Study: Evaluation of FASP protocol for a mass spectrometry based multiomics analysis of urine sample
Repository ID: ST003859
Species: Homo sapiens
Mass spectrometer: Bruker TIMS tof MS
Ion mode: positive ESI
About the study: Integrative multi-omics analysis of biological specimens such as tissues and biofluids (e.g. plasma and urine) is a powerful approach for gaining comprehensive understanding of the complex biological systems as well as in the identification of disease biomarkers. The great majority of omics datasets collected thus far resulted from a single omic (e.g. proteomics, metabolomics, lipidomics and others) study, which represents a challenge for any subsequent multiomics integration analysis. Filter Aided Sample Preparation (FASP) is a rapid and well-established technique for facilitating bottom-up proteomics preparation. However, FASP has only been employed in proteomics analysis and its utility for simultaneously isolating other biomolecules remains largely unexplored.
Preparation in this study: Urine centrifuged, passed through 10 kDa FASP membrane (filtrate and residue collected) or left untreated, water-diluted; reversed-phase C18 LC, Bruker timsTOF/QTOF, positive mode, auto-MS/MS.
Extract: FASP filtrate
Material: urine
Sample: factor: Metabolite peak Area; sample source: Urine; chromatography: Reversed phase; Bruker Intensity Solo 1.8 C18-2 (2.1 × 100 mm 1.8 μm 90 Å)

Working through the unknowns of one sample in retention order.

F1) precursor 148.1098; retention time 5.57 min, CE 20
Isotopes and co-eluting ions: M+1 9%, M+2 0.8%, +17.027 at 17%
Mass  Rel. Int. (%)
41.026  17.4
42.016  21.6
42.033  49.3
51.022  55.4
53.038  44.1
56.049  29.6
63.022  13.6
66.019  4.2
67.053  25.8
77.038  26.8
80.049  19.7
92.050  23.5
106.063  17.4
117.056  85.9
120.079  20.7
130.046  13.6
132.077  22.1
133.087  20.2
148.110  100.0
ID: Composition C10H14N+; not identified further. A better scan would help confirm this. Estimated probability 0.93.
Ranked candidates for C10H13N [M+H]+: N-methyl-1,2,3,4-tetrahydroquinoline, CN1CCCc2ccccc21 0.15 | 4-azapentacyclo[5.4.0.02,6.03,10.05,9]undecane, C1C2C3CC4C1C1C2NC3C41 0.11 | 3,7-dimethylocta-2,4,6-trienenitrile, CC(C)=CC=CC(C)=CC#N 0.07 | something else 0.67
Fragment ions: 42.033: C2H4N+ (C8H10 lost) | 51.022: C4H3+ (C6H11N lost) | 53.038: C4H5+ (C6H9N lost) | 56.049: C3H6N+ (C7H8 lost) | 63.022: C5H3+ (C5H11N lost) | 67.053: C5H7+ (C5H7N lost) | 77.038: C6H5+ (C4H9N lost) | 80.049: C5H6N+ (C5H8 lost) | 92.050: C6H6N+ (C4H8 lost) | 106.063: C7H8N+ (C3H6 lost) | 120.079: C8H10N+ (C2H4 lost) | 148.110: precursor

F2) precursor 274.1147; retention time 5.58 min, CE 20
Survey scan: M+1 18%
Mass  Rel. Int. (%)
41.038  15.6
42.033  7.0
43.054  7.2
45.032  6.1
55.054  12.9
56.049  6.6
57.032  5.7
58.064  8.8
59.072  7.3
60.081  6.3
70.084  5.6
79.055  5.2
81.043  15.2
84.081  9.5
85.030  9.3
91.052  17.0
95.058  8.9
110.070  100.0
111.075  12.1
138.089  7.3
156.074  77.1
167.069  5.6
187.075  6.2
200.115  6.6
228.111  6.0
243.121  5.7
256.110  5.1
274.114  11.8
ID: Tentatively O=C(Cc1ccccc1)NC(Cc1cnc[nH]1)C(=O)O or a related isomer (C14H15N3O3, [M+H]+). Estimated probability 0.59.
Ranked candidates for C14H15N3O3 [M+H]+: O=C(Cc1ccccc1)NC(Cc1cnc[nH]1)C(=O)O 0.48 | something else 0.52
Fragment ions: 41.038: C3H5+ | 42.033: C2H4N+ | 43.054: C3H7+ | 45.032: C2H5O+ | 55.054: C4H7+ | 56.049: C3H6N+ | 57.032: C3H5O+ | 58.064: C3H8N+ | 60.081: C3H10N+ | 79.055: C6H7+ (C8H9N3O3 lost) | 81.043: C4H5N2+ (C10H11NO3 lost) | 84.081: C5H10N+ (C9H6N2O3 lost) | 85.030: C4H5O2+ (C10H11N3O lost) | 91.052: C7H7+ (C7H9N3O3 lost) | 110.070: C5H8N3+ (C9H8O3 lost) | 138.089: C8H12NO+ (C6H4N2O2 lost) | 156.074: C6H10N3O2+ (C8H6O lost) | 167.069: C9H11O3+ (C5H5N3 lost) | 187.075: C12H11O2+ (C2H5N3O lost) | 228.111: C13H14N3O+ (CH2O2 lost) | 256.110: C14H14N3O2+ (H2O lost)

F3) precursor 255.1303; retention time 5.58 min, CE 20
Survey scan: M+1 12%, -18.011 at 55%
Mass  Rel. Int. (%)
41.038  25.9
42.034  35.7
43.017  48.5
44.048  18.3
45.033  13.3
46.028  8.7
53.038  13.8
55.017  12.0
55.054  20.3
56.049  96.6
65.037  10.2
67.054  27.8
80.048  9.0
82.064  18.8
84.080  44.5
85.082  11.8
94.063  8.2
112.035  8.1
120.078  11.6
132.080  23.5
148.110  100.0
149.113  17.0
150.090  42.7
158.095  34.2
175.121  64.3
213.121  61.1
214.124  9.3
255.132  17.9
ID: Best ion formula, uncertain: C12H19N2O4+. Another ion of the same compound would help confirm this. Estimated probability 0.60.
Fragment ions: 41.038: C3H5+ | 42.034: C2H4N+ | 43.017: C2H3O+ | 44.048: C2H6N+ | 45.033: C2H5O+ | 46.028: CH4NO+ | 53.038: C4H5+ | 55.017: C3H3O+ | 55.054: C4H7+ | 56.049: C3H6N+ (C9H13NO4 lost) | 65.037: C5H5+ (C7H14N2O4 lost) | 67.054: C5H7+ (C7H12N2O4 lost) | 80.048: C5H6N+ (C7H13NO4 lost) | 82.064: C5H8N+ (C7H11NO4 lost) | 84.080: C5H10N+ (C7H9NO4 lost) | 94.063: C6H8N+ (C6H11NO4 lost) | 132.080: C9H10N+ (C3H9NO4 lost) | 148.110: C10H14N+ (C2H5NO4 lost) | 150.090: C9H12NO+ (C3H7NO3 lost) | 158.095: C11H12N+ (CH7NO4 lost) | 175.121: C11H15N2+ (CH4O4 lost) | 213.121: C10H17N2O3+ (C2H2O lost) | 255.132: precursor

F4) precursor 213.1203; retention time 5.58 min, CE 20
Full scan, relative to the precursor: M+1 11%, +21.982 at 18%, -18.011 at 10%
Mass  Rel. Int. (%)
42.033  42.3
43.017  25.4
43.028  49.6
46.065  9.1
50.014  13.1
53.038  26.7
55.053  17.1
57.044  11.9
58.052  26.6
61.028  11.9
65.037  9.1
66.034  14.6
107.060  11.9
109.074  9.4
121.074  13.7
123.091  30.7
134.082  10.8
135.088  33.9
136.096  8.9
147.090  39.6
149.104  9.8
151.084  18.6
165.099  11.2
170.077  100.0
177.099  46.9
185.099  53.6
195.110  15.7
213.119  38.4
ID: Ion C10H17N2O3+, likely [M+H]+ of C10H16N2O3; structure open. Estimated probability 0.78.
Fragment ions: 42.033: C2H4N+ (C8H13NO3 lost) | 43.017: C2H3O+ (C8H14N2O2 lost) | 46.065: C2H8N+ (C8H9NO3 lost) | 53.038: C4H5+ (C6H12N2O3 lost) | 55.053: C4H7+ (C6H10N2O3 lost) | 57.044: C2H5N2+ (C8H12O3 lost) | 61.028: C2H5O2+ (C8H12N2O lost) | 65.037: C5H5+ (C5H12N2O3 lost) | 66.034: C4H4N+ (C6H13NO3 lost) | 107.060: C6H7N2+ (C4H10O3 lost) | 109.074: C6H9N2+ (C4H8O3 lost) | 121.074: C7H9N2+ (C3H8O3 lost) | 123.091: C7H11N2+ (C3H6O3 lost) | 134.082: C5H12NO3+ (C5H5N lost) | 136.096: C5H14NO3+ (C5H3N lost) | 147.090: C9H11N2+ (CH6O3 lost) | 151.084: C8H11N2O+ (C2H6O2 lost) | 195.110: C10H15N2O2+ (H2O lost)

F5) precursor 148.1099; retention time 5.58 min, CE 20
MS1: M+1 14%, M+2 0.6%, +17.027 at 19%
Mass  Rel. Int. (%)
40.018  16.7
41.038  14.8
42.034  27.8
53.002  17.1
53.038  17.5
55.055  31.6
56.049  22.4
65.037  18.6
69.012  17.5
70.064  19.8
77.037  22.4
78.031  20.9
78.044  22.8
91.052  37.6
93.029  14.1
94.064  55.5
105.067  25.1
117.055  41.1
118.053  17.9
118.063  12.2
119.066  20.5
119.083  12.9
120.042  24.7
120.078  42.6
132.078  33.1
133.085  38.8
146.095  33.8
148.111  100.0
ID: Composition C10H14N+; not identified further. A better scan would help confirm this.

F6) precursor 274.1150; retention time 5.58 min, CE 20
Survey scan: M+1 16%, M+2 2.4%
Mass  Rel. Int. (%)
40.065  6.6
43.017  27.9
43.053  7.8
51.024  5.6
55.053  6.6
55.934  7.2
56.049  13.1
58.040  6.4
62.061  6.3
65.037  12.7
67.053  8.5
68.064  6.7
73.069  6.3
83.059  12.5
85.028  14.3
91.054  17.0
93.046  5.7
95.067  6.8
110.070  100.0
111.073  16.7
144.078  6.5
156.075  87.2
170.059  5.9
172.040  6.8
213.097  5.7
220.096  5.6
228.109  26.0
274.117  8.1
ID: Tentatively O=C(Cc1ccccc1)NC(Cc1cnc[nH]1)C(=O)O or a related isomer (C14H15N3O3, [M+H]+). Estimated probability 0.58.
Ranked candidates for C14H15N3O3 [M+H]+: O=C(Cc1ccccc1)NC(Cc1cnc[nH]1)C(=O)O 0.48 | something else 0.52
Fragment ions: 43.017: C2H3O+ | 43.053: C3H7+ | 51.024: C4H3+ | 55.053: C4H7+ | 56.049: C3H6N+ | 62.061: C2H8NO+ | 65.037: C5H5+ | 67.053: C5H7+ | 83.059: C4H7N2+ (C10H9NO3 lost) | 85.028: C4H5O2+ (C10H11N3O lost) | 91.054: C7H7+ (C7H9N3O3 lost) | 93.046: C5H5N2+ (C9H11NO3 lost) | 110.070: C5H8N3+ (C9H8O3 lost) | 156.075: C6H10N3O2+ (C8H6O lost) | 170.059: C11H8NO+ (C3H8N2O2 lost) | 172.040: C10H6NO2+ (C4H10N2O lost) | 220.096: C12H14NO3+ (C2H2N2 lost) | 228.109: C13H14N3O+ (CH2O2 lost) | 274.117: precursor

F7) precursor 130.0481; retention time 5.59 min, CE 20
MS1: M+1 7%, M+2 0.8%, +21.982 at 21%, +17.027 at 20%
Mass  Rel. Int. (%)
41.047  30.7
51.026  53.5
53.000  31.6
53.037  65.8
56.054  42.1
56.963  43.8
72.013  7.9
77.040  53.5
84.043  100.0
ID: Best ion formula, uncertain: C5H8NO3+.

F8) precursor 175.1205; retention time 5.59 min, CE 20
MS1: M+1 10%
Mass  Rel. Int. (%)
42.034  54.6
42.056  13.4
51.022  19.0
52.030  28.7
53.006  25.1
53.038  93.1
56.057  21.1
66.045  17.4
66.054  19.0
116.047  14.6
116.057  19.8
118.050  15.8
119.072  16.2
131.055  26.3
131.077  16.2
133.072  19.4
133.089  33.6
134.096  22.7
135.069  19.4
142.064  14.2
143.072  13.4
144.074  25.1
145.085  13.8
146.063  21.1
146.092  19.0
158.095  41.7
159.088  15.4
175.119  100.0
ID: Tentative formulas, best first: C11H15N2+, score 0.79. If right, neutral C11H14N2, [M+H]+. Under C11H15N2+: fragments: 158.095 C11H12N+, 134.096 C9H12N+, 53.038 C4H5+, 51.022 C4H3+, 42.034 C2H4N+. Mass differences fit NH3 to 158.095, C3H9N to 116.047.

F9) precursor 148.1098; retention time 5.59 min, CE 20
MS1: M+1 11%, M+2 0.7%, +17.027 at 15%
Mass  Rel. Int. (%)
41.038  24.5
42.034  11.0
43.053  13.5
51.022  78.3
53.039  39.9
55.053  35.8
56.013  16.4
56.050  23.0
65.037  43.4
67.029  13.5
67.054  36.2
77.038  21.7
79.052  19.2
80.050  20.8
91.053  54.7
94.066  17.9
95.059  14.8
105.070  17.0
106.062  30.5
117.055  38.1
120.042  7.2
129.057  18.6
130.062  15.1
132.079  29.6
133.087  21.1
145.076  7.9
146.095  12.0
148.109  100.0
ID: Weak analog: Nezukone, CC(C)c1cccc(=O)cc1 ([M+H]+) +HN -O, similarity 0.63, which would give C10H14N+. Tentative formulas, best first: C10H14N+, score 0.66. Under C10H14N+: main product ions: 132.079 C9H10N+, 105.070 C8H9+, 94.066 C6H8N+, 91.053 C7H7+, 80.050 C5H6N+, 79.052 C6H7+, 77.038 C6H5+, 67.054 C5H7+, 65.037 C5H5+, 56.050 C3H6N+, 55.053 C4H7+, 53.039 C4H5+, 51.022 C4H3+, 43.053 C3H7+, 42.034 C2H4N+, 41.038 C3H5+. Mass differences fit C3H6 to 106.062.

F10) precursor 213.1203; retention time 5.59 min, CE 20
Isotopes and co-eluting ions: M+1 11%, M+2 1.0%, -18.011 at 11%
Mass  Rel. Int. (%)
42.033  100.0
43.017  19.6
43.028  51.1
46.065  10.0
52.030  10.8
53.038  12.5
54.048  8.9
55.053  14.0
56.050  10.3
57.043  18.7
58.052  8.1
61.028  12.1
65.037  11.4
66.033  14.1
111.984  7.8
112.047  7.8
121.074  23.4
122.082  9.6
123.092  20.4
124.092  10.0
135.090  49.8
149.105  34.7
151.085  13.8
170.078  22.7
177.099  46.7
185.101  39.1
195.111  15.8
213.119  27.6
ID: Ion C10H17N2O3+, likely [M+H]+ of C10H16N2O3; structure open. Estimated probability 0.78.
Fragment ions: 42.033: C2H4N+ (C8H13NO3 lost) | 43.017: C2H3O+ (C8H14N2O2 lost) | 46.065: C2H8N+ (C8H9NO3 lost) | 53.038: C4H5+ (C6H12N2O3 lost) | 55.053: C4H7+ (C6H10N2O3 lost) | 56.050: C3H6N+ (C7H11NO3 lost) | 57.043: C2H5N2+ (C8H12O3 lost) | 61.028: C2H5O2+ (C8H12N2O lost) | 65.037: C5H5+ (C5H12N2O3 lost) | 66.033: C4H4N+ (C6H13NO3 lost) | 121.074: C7H9N2+ (C3H8O3 lost) | 122.082: C4H12NO3+ (C6H5N lost) | 123.092: C7H11N2+ (C3H6O3 lost) | 135.090: C8H11N2+ (C2H6O3 lost) | 149.105: C9H13N2+ (CH2O2 + H2O lost) | 151.085: C8H11N2O+ (C2H6O2 lost) | 195.111: C10H15N2O2+ (H2O lost)

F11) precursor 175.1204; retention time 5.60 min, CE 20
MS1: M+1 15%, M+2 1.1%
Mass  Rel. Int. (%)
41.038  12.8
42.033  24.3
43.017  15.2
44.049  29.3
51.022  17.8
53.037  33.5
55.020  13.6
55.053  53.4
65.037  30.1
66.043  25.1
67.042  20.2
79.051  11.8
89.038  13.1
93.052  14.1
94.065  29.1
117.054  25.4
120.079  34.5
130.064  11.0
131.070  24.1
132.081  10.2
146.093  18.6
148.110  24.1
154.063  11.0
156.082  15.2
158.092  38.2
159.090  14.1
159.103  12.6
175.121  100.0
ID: Best ion formula, uncertain: C11H15N2+. May be an in-source fragment. Estimated probability 0.76.
Fragment ions: 41.038: C3H5+ (C8H10N2 lost) | 42.033: C2H4N+ (C9H11N lost) | 44.049: C2H6N+ (C9H9N lost) | 51.022: C4H3+ (C7H12N2 lost) | 53.037: C4H5+ (C7H10N2 lost) | 55.053: C4H7+ (C7H8N2 lost) | 65.037: C5H5+ (C6H10N2 lost) | 89.038: C7H5+ (C4H10N2 lost) | 94.065: C6H8N+ (C5H7N lost) | 120.079: C8H10N+ (C3H5N lost) | 130.064: C9H8N+ (C2H7N lost) | 132.081: C9H10N+ (C2H5N lost) | 148.110: C10H14N+ (HCN lost) | 159.090: C10H11N2+ (CH4 lost) | 175.121: precursor

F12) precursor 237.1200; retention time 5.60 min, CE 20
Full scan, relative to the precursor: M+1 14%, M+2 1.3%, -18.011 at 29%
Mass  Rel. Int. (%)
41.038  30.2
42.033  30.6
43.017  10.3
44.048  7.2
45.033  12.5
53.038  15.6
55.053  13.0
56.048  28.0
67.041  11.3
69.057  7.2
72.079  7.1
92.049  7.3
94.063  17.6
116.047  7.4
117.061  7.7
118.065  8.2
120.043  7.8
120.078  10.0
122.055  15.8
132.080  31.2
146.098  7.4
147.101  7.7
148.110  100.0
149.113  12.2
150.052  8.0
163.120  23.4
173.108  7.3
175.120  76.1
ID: Composition C12H17N2O3+; not identified further. A better scan would help confirm this. Estimated probability 0.94.
Ranked candidates for C12H18N2O4 [M+H-H2O]+: pyrraline, NC(CCCCn1c(C=O)ccc1CO)C(=O)O 0.20 | something else 0.80
Fragment ions: 41.038: C3H5+ (C9H12N2O3 lost) | 42.033: C2H4N+ (C10H13NO3 lost) | 43.017: C2H3O+ (C10H14N2O2 lost) | 44.048: C2H6N+ (C10H11NO3 lost) | 45.033: C2H5O+ (C10H12N2O2 lost) | 53.038: C4H5+ (C8H12N2O3 lost) | 55.053: C4H7+ (C8H10N2O3 lost) | 56.048: C3H6N+ (C9H11NO3 lost) | 72.079: C4H10N+ (C8H7NO3 lost) | 92.049: C6H6N+ (C6H11NO3 lost) | 94.063: C6H8N+ (C6H9NO3 lost) | 118.065: C8H8N+ (C4H9NO3 lost) | 120.043: C7H6NO+ (C5H11NO2 lost) | 132.080: C9H10N+ (C3H7NO3 lost) | 148.110: C10H14N+ (C2H3NO3 lost) | 150.052: C8H8NO2+ (C4H9NO lost) | 173.108: C11H13N2+ (CH2O2 + H2O lost)

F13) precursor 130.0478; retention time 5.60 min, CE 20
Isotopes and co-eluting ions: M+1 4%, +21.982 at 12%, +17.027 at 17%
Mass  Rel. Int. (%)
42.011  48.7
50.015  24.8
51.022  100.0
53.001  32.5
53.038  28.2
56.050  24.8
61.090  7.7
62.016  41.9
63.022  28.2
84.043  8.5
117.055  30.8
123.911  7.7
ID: Ion C5H8NO3+, likely [M+H]+ of C5H7NO3; structure open. A better scan would help confirm this. Estimated probability 0.89.
Ranked candidates for C5H7NO3 [M+H]+: Pyroglutamic acid, O=C1CCC(C(=O)O)N1 0.08 | 4-hydroxy-2,3-dihydro-1H-pyrrole-2-carboxylic acid, O=C(O)C1CC(O)=CN1 0.03 | something else 0.89
Fragment ions: 51.022: C4H3+ (CH5NO3 lost) | 53.001: C3HO+ (C2H7NO2 lost) | 53.038: C4H5+ (CH3NO3 lost) | 56.050: C3H6N+ (C2H2O3 lost) | 84.043: C4H6NO+ (CH2O2 lost)

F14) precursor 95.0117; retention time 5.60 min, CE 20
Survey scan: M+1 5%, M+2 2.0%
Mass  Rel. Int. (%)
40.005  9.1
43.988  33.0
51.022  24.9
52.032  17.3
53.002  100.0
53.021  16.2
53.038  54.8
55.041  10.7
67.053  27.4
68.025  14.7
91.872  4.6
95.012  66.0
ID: Best ion formula, uncertain: C5H3O2+. Estimated probability 0.66.
Ranked candidates for C5H6O4 [M+H-2H2O]+: Monomethyl fumarate, COC(=O)C=CC(=O)O 0.18 | something else 0.82
Fragment ions: 51.022: C4H3+ (CO2 lost) | 53.002: C3HO+ (C2H2O lost) | 95.012: precursor

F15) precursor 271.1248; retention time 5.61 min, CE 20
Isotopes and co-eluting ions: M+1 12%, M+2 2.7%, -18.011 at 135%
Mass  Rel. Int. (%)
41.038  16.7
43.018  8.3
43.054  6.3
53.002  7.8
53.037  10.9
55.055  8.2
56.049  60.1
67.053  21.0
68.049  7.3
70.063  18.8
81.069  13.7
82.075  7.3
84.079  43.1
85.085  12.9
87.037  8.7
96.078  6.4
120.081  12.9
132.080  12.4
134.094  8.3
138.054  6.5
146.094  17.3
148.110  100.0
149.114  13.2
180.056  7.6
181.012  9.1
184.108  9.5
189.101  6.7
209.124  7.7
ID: Best ion formula, uncertain: C12H19N2O5+. Another ion of the same compound would help confirm this. Estimated probability 0.58.
Fragment ions: 41.038: C3H5+ | 43.018: C2H3O+ | 43.054: C3H7+ | 53.002: C3HO+ | 53.037: C4H5+ | 55.055: C4H7+ | 56.049: C3H6N+ | 67.053: C5H7+ | 68.049: C4H6N+ | 70.063: C4H8N+ | 81.069: C6H9+ (C6H10N2O5 lost) | 84.079: C5H10N+ (C7H9NO5 lost) | 96.078: C6H10N+ (C6H9NO5 lost) | 120.081: C8H10N+ (C4H9NO5 lost) | 132.080: C9H10N+ (C3H9NO5 lost) | 134.094: C9H12N+ (C3H7NO5 lost) | 138.054: C7H8NO2+ (C5H11NO3 lost) | 146.094: C10H12N+ (C2H7NO5 lost) | 148.110: C10H14N+ (C2H5NO5 lost) | 189.101: C11H13N2O+ (CH6O4 lost)

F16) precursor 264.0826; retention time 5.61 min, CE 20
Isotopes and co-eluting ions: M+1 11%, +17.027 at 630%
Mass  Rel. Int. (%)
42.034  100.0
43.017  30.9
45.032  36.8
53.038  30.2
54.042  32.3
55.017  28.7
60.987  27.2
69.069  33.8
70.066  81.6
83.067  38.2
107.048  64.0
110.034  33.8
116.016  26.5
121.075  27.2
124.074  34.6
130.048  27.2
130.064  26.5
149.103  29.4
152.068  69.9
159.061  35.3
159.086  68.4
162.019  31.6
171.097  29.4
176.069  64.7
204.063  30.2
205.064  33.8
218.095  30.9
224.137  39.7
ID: Best ion formula, uncertain: C13H14NO5+. Another ion of the same compound would help confirm this. Estimated probability 0.83.
Fragment ions: 42.034: C2H4N+ | 43.017: C2H3O+ | 45.032: C2H5O+ | 53.038: C4H5+ | 55.017: C3H3O+ | 69.069: C5H9+ (C8H5NO5 lost) | 70.066: C4H8N+ (C9H6O5 lost) | 107.048: C7H7O+ (C6H7NO4 lost) | 124.074: C7H10NO+ (C6H4O4 lost) | 130.048: C5H8NO3+ (C8H6O2 lost) | 130.064: C9H8N+ (C4H6O5 lost) | 152.068: C8H10NO2+ (C5H4O3 lost) | 176.069: C10H10NO2+ (C3H4O3 lost) | 204.063: C11H10NO3+ (C2H4O2 lost)

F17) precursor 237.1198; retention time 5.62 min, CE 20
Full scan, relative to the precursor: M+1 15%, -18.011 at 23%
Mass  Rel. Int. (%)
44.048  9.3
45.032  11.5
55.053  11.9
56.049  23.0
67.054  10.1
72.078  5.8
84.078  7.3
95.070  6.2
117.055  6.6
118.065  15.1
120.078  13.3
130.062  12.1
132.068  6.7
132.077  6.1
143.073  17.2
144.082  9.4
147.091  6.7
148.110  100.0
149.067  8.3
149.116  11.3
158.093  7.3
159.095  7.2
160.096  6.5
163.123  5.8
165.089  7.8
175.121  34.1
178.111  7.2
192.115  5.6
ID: Composition C12H17N2O3+; not identified further. A better scan would help confirm this. Estimated probability 0.97.
Ranked candidates for C12H18N2O4 [M+H-H2O]+: pyrraline, NC(CCCCn1c(C=O)ccc1CO)C(=O)O 0.23 | something else 0.77
Fragment ions: 44.048: C2H6N+ (C10H11NO3 lost) | 45.032: C2H5O+ (C10H12N2O2 lost) | 55.053: C4H7+ (C8H10N2O3 lost) | 56.049: C3H6N+ (C9H11NO3 lost) | 67.054: C5H7+ (C7H10N2O3 lost) | 117.055: C5H9O3+ (C7H8N2 lost) | 118.065: C8H8N+ (C4H9NO3 lost) | 147.091: C9H11N2+ (C3H6O3 lost) | 148.110: C10H14N+ (C2H3NO3 lost) | 160.096: C7H14NO3+ (C5H3N lost) | 163.123: C10H15N2+ (C2H2O3 lost) | 165.089: C10H13O2+ (C2H4N2O lost) | 175.121: C11H15N2+ (CH2O3 lost)

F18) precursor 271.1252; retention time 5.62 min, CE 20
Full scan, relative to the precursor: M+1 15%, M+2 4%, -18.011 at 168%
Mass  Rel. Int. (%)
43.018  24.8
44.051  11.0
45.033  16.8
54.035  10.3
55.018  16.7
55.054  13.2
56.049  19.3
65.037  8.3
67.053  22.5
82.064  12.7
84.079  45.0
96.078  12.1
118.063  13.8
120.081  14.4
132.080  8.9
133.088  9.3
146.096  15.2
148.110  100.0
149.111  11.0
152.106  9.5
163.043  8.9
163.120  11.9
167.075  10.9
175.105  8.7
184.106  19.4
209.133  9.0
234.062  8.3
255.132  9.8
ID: Best ion formula, uncertain: C12H19N2O5+. Another ion of the same compound would help confirm this. Estimated probability 0.60.
Fragment ions: 43.018: C2H3O+ | 45.033: C2H5O+ | 54.035: C3H4N+ | 55.018: C3H3O+ | 55.054: C4H7+ | 56.049: C3H6N+ | 65.037: C5H5+ | 67.053: C5H7+ | 82.064: C5H8N+ (C7H11NO5 lost) | 84.079: C5H10N+ (C7H9NO5 lost) | 118.063: C8H8N+ (C4H11NO5 lost) | 120.081: C8H10N+ (C4H9NO5 lost) | 132.080: C9H10N+ (C3H9NO5 lost) | 146.096: C10H12N+ (C2H7NO5 lost) | 148.110: C10H14N+ (C2H5NO5 lost) | 152.106: C9H14NO+ (C3H5NO4 lost) | 163.120: C10H15N2+ (C2H4O5 lost)

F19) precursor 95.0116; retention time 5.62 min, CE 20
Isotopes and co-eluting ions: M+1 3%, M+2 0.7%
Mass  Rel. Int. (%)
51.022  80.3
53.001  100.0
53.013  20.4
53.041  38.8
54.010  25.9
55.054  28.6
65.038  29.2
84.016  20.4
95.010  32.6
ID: Best ion formula, uncertain: C5H3O2+. Estimated probability 0.66.
Ranked candidates for C5H6O4 [M+H-2H2O]+: Monomethyl fumarate, COC(=O)C=CC(=O)O 0.21 | something else 0.79
Fragment ions: 51.022: C4H3+ (CO2 lost) | 53.001: C3HO+ (C2H2O lost)
